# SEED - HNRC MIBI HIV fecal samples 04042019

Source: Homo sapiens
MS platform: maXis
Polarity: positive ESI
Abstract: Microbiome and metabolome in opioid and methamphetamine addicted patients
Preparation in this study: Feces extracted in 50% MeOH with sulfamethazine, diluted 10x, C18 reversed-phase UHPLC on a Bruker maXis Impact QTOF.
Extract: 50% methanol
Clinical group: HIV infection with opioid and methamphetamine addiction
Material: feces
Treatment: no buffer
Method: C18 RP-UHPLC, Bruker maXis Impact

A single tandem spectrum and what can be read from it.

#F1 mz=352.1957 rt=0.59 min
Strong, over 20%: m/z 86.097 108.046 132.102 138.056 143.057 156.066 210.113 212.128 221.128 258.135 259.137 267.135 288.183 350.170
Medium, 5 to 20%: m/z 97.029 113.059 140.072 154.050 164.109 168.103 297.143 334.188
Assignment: Small ions: 156.066 C7H10NO3+, 138.056 C7H8NO2+, 97.029 C5H5O2+, 86.097 C5H12N+. No formula scored well. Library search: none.
